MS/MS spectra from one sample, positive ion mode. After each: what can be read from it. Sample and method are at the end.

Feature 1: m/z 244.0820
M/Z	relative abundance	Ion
70.0660	39	C4H8N+
84.0451	30	C4H6NO+
97.0292	61	C5H5O2+
113.0355	21
114.0556	16	C5H8NO2+
130.0504	92	C5H8NO3+
142.0504	37	C6H8NO3+
158.0930	100
170.0824	20	C8H12NO3+ (C2H2O3 lost)
180.0660	49	C9H10NO3+ (CH2O2 + H2O lost)
180.1025	18
182.1080	25
198.0758	17
198.1118	28
200.0553	21
226.0712	55	C10H12NO5+ (H2O lost)
226.1187	17
244.0824	64	C10H14NO6+ precursor
Interpretation: Ion C10H14NO6+, likely [M+H]+ of C10H13NO6; structure open. Estimated probability 0.97. Observed at 4.4 min.

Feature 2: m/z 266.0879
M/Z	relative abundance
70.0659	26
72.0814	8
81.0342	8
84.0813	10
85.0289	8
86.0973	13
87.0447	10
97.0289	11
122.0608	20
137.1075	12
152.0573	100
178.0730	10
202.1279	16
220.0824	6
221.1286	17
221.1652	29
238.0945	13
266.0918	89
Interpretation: Losses from the precursor: CO to 238.0945. Tentative formulas, best first: C10H20NO3S2+ 0.90. If right, neutral C10H19NO3S2, [M+H]+. Under C10H20NO3S2+: fragments: 238.0945 C9H20NO2S2+, 202.1279 C10H20NOS+, 178.0730 C7H16NS2+, 152.0573 C5H14NS2+, 122.0608 C7H8NO+, 97.0289 C5H5O2+, 87.0447 C4H7O2+, 86.0973 C5H12N+, 85.0289 C4H5O2+, 84.0813 C5H10N+, 81.0342 C5H5O+, 72.0814 C4H10N+, 70.0659 C4H8N+. Observed at 4.4 min.

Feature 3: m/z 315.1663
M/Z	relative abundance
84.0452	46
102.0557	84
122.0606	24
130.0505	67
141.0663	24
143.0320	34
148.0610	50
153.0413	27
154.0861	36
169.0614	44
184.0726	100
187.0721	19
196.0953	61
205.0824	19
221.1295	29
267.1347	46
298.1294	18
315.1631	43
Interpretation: Fragments with one fitting formula: 169.0614 C7H9N2O3+, 148.0610 C5H10NO4+, 141.0663 C6H9N2O2+, 130.0505 C5H8NO3+, 122.0606 C7H8NO+, 102.0557 C4H8NO2+, 84.0452 C4H6NO+. Often a marker: 84.0452 (glutamate or glutamine fragment); isomers are possible. Observed at 4.4 min.

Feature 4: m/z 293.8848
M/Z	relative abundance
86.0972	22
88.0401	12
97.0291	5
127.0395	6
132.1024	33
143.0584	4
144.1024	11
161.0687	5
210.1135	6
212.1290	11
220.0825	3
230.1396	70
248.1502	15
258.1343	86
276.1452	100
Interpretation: Fragments with one fitting formula: 88.0401 C3H6NO2+, 86.0972 C5H12N+. Often a marker: 86.0972 (leucine or isoleucine immonium); isomers are possible. Observed at 4.4 min.

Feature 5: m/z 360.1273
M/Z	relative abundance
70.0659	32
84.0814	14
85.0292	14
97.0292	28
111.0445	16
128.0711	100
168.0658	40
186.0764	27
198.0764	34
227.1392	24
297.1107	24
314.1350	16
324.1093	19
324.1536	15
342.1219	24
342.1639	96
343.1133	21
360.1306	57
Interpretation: Losses from the precursor: C6H10O5 to 198.0764. Fragments with one fitting formula: 128.0711 C6H10NO2+, 111.0445 C6H7O2+, 97.0292 C5H5O2+, 85.0292 C4H5O2+, 84.0814 C5H10N+, 70.0659 C4H8N+. Often a marker: 70.0659 (proline immonium); isomers are possible. Observed at 4.4 min.

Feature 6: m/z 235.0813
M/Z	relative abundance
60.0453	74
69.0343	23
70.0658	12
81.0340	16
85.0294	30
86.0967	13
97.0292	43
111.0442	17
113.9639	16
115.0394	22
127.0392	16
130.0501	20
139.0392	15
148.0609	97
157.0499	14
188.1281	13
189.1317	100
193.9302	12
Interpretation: Fragments with one fitting formula: 130.0501 C5H8NO3+, 127.0392 C6H7O3+, 115.0394 C5H7O3+, 111.0442 C6H7O2+, 97.0292 C5H5O2+, 81.0340 C5H5O+, 70.0658 C4H8N+, 69.0343 C4H5O+. Observed at 4.4 min.

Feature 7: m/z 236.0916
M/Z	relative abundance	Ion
70.0657	5	C4H8N+
81.0341	4	C5H5O+
84.0813	3	C5H10N+
95.0495	3	C6H7O+
123.0444	3	C7H7O2+
126.0554	3	C6H8NO2+
130.0500	2	C5H8NO3+
148.0760	4	C9H10NO+ (C3H4O3 lost)
155.0815	4
172.0609	3	C7H10NO4+ (C5H4 lost)
172.0766	2	C11H10NO+ (CH2O2 + H2O lost)
190.0869	5	C11H12NO2+ (CH2O2 lost)
192.0666	3	C10H10NO3+ (C2H4O lost)
208.0969	3	C11H14NO3+ (CO lost)
218.0570	3
218.0782	7
218.1403	6
236.0925	100	C12H14NO4+ precursor
Interpretation: Ion formula probably C12H14NO4+. Estimated probability 0.89. Observed at 4.4 min.

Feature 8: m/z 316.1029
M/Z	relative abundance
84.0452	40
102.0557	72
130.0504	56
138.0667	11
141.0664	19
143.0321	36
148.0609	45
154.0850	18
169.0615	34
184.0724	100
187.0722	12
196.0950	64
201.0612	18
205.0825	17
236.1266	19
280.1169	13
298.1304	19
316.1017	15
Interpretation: Fragments with one fitting formula: 169.0615 C7H9N2O3+, 148.0609 C5H10NO4+, 141.0664 C6H9N2O2+, 138.0667 C6H8N3O+, 130.0504 C5H8NO3+, 102.0557 C4H8NO2+, 84.0452 C4H6NO+. Often a marker: 84.0452 (glutamate or glutamine fragment); isomers are possible. Observed at 4.4 min.

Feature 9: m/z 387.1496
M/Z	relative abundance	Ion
70.0658	6	C4H8N+
84.0451	36	C4H6NO+
84.0816	5	C5H10N+
101.0715	15	C4H9N2O+
102.0558	22	C4H8NO2+
129.0665	11	C5H9N2O2+
130.0503	67	C5H8NO3+
147.0769	100	C5H11N2O3+
195.0771	20	C9H11N2O3+
213.0876	20	C9H13N2O4+
240.0988	5	C10H14N3O4+
241.0829	31	C10H13N2O5+
256.0933	36	C10H14N3O5+
258.1093	6	C10H16N3O5+
290.1362	13	C11H20N3O6+ (C4H3NO2 lost)
291.1391	23
323.1251	8
342.1666	6
Interpretation: Ion formula C15H23N4O8+; adduct and structure open. Estimated probability 0.99. Observed at 4.4 min.
Candidates, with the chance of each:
  Glu-Glu-Gln, NC(=O)CCC(NC(=O)C(CCC(=O)O)NC(=O)C(N)CCC(=O)O)C(=O)O as [M+H-H2O]+ 20%
  NC(=O)CCC(NC(=O)C(CCC(=O)O)NC(=O)C1CCC(=O)N1)C(=O)O as [M+H]+ (in silico) 9%
  something else 71%

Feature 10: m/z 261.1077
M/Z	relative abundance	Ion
70.0660	12	C4H8N+
72.0816	12	C4H10N+
84.0451	10	C4H6NO+
86.0607	9	C4H8NO+
86.0973	15	C5H12N+
97.0288	5	C5H5O2+
98.0969	12	C6H12N+
102.0557	9	C4H8NO2+
114.0556	9	C5H8NO2+
120.0812	5	C8H10N+
130.0504	20	C5H8NO3+
136.0758	5	C8H10NO+
143.1187	7	C7H15N2O+
144.1024	100	C7H14NO2+
148.0609	27	C5H10NO4+
215.1396	16
216.0867	5	C9H14NO5+ (CH3NO lost)
216.1231	8
Interpretation: Ion formula probably C10H17N2O6+. This ion alone may not settle the call. Estimated probability 0.73. Observed at 4.4 min.

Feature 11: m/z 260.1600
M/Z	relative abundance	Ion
72.0816	43	C4H10N+
81.0342	8	C5H5O+
84.0452	22	C4H6NO+
85.0485	12
86.0972	20	C5H12N+
97.0292	19	C5H5O2+
130.0503	12	C5H8NO3+
143.0582	12
143.1184	100	C7H15N2O+
144.0614	9
144.1023	28	C7H14NO2+
145.0629	13
148.0611	11	C5H10NO4+
171.1134	17	C8H15N2O2+ (C3H7NO2 lost)
212.1274	13
214.1338	49
242.1060	10
242.1406	8
Interpretation: Ion formula probably C11H22N3O4+. Estimated probability 0.56. Observed at 4.4 min.

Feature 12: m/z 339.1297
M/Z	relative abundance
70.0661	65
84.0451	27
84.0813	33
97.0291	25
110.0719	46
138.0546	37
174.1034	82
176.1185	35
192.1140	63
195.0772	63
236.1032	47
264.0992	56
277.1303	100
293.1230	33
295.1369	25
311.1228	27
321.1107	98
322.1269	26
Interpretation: Losses from the precursor: C2H5NO2 to 264.0992. Fragments with one fitting formula: 174.1034 C10H12N3+, 110.0719 C5H8N3+, 97.0291 C5H5O2+, 84.0813 C5H10N+, 84.0451 C4H6NO+. Often a marker: 110.0719 (histidine immonium), 84.0813 (lysine or pipecolate immonium), 84.0451 (glutamate or glutamine fragment); isomers are possible. Observed at 4.4 min.

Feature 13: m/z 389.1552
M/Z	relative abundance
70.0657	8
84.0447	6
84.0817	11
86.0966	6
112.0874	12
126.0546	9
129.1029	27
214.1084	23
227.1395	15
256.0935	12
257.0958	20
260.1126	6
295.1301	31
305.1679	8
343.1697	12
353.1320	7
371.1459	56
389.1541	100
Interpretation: Losses from the precursor: H2O to 371.1459. Fragments with one fitting formula: 129.1029 C6H13N2O+, 112.0874 C5H10N3+, 86.0966 C5H12N+, 84.0817 C5H10N+, 84.0447 C4H6NO+, 70.0657 C4H8N+. Often a marker: 84.0817 (lysine or pipecolate immonium); isomers are possible. Observed at 4.4 min.

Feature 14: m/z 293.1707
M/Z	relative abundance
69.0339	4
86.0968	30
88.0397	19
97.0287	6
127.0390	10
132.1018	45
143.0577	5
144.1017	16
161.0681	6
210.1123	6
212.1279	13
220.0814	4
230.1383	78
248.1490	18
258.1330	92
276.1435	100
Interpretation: Fragments with one fitting formula: 97.0287 C5H5O2+, 88.0397 C3H6NO2+, 86.0968 C5H12N+. Often a marker: 86.0968 (leucine or isoleucine immonium); isomers are possible. Observed at 4.4 min.

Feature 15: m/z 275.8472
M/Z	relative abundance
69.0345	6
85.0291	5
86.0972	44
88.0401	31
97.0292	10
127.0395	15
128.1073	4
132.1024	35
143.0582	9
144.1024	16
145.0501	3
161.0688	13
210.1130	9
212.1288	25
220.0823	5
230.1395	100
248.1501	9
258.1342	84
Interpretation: Unassigned. Observed at 4.4 min.

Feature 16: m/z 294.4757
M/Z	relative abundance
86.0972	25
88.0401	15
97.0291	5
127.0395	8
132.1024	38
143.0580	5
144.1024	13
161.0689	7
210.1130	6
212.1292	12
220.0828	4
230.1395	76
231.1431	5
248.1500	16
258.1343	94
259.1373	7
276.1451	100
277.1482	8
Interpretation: Fragments with one fitting formula: 88.0401 C3H6NO2+, 86.0972 C5H12N+. Often a marker: 86.0972 (leucine or isoleucine immonium); isomers are possible. Observed at 4.4 min.

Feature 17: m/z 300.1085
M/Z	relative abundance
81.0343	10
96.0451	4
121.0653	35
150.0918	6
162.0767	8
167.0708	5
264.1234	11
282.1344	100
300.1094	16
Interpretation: Ion formula probably C13H18NO7+. This ion alone may not settle the call. Some main peaks are unassigned, so the spectrum may be mixed. Observed at 4.4 min.

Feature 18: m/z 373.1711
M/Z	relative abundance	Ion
70.0660	72	C4H8N+
84.0452	97	C4H6NO+
102.0557	100	C4H8NO2+
116.0712	68	C5H10NO2+
129.0663	64	C5H9N2O2+
130.0502	46	C5H8NO3+
134.0455	63	C4H8NO4+
147.0771	32	C5H11N2O3+
169.0616	34	C7H9N2O3+
187.0718	49	C7H11N2O4+
195.0763	43
213.0885	32	C9H13N2O4+
240.0992	45	C10H14N3O4+
241.0823	45	C10H13N2O5+
258.1075	27
283.1295	60	C13H19N2O5+ (C2H6N2O2 lost)
309.1099	53	C14H17N2O6+ (CH8N2O lost)
355.1537	89
Interpretation: Ion formula probably C15H25N4O7+. Estimated probability 0.51. Observed at 4.4 min.

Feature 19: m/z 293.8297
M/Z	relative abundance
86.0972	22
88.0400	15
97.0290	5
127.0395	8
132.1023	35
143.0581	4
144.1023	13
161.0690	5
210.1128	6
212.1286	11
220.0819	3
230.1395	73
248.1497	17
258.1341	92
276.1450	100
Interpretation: Fragments with one fitting formula: 88.0400 C3H6NO2+, 86.0972 C5H12N+. Often a marker: 86.0972 (leucine or isoleucine immonium); isomers are possible. Observed at 4.5 min.

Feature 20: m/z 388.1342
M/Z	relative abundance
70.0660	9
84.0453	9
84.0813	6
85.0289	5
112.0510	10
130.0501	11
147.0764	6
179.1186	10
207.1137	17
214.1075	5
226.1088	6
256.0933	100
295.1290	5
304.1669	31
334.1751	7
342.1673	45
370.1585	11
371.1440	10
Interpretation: Losses from the precursor: C5H8O4 to 256.0933. Fragments with one fitting formula: 130.0501 C5H8NO3+, 112.0510 C4H6N3O+, 85.0289 C4H5O2+, 84.0813 C5H10N+, 84.0453 C4H6NO+, 70.0660 C4H8N+. Observed at 4.5 min.

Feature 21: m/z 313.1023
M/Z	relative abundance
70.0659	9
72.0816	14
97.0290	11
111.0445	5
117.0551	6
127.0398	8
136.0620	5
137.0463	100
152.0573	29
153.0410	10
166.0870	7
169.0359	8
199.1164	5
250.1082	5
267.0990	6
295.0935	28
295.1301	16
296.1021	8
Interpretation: Losses from the precursor: H2O to 295.0935. Fragments with one fitting formula: 137.0463 C5H5N4O+, 136.0620 C5H6N5+, 127.0398 C6H7O3+, 117.0551 C5H9O3+, 97.0290 C5H5O2+, 72.0816 C4H10N+, 70.0659 C4H8N+. Observed at 4.5 min.

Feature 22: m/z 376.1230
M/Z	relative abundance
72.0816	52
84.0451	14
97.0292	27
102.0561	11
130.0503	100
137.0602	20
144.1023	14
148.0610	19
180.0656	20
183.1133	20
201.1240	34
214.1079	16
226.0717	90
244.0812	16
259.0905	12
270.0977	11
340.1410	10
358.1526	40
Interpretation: Losses from the precursor: C5H8O4 to 244.0812. Fragments with one fitting formula: 148.0610 C5H10NO4+, 144.1023 C7H14NO2+, 130.0503 C5H8NO3+, 97.0292 C5H5O2+, 84.0451 C4H6NO+, 72.0816 C4H10N+. Observed at 4.5 min.

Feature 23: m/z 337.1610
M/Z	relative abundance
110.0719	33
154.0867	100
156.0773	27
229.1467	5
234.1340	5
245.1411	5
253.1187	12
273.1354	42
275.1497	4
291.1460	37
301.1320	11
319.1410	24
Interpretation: Ion C13H25N2O8+, likely [M+H]+ of C13H24N2O8; structure open. Observed at 4.5 min.

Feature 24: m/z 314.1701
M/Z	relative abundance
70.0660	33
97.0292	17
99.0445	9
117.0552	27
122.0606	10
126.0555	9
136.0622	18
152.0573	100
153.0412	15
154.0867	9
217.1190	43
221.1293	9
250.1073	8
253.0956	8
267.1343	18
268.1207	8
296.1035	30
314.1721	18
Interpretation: Fragments with one fitting formula: 154.0867 C8H12NO2+, 136.0622 C5H6N5+, 126.0555 C6H8NO2+, 122.0606 C7H8NO+, 117.0552 C5H9O3+, 99.0445 C5H7O2+, 97.0292 C5H5O2+, 70.0660 C4H8N+. Often a marker: 136.0622 (protonated adenine), 70.0660 (proline immonium); isomers are possible. Observed at 4.5 min.

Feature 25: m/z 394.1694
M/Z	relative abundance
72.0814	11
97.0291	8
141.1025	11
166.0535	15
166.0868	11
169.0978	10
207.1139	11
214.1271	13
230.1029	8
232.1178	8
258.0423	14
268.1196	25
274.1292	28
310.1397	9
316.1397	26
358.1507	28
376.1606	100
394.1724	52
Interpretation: Losses from the precursor: H2O to 376.1606, 2 H2O to 358.1507. Fragments with one fitting formula: 169.0978 C8H13N2O2+, 141.1025 C7H13N2O+, 97.0291 C5H5O2+, 72.0814 C4H10N+. Tentative formulas, best first: C15H25N5NaO6+ 0.48. Observed at 4.5 min.

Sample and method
Source given for the study: cereal vinegar sediment (food)
MS platform: Q Exactive HF-X
Extract: 80% methanol
Method: positive mode, HSS T3, Q Exactive HF-X
Material: cereal vinegar sediment
Title: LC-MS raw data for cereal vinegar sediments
